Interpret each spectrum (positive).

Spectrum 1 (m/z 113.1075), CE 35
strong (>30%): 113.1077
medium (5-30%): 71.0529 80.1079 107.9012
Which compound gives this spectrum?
Composition C6H13N2+; not identified further. The spectrum may be mixed. Retention time: 13.2 min.

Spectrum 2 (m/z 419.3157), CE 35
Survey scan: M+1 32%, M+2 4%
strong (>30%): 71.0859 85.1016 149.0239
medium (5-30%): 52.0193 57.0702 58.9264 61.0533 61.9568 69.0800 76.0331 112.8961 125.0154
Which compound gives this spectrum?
Formula candidates: C26H43O4+ (score 0.81, explains 59%). The first would be C26H42O4 as [M+H]+. If C26H43O4+: assigned ions: 149.0239 C8H5O3+, 85.1016 C6H13+, 71.0859 C5H11+, 57.0702 C4H9+. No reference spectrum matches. Retention time: 13.2 min.

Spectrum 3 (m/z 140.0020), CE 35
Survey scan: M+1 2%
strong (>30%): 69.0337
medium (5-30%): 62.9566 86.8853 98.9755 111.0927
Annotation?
Formula: undetermined. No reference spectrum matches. Retention time: 13.2 min.

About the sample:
Organism: Vibrio cholerae
Acquired on: Thermo Fusion Orbitrap
This injection: material: bacterial cells; method: hilic pos; genotype: wild type; strain: N16961 background; sample source: Bacterial origin
Dataset: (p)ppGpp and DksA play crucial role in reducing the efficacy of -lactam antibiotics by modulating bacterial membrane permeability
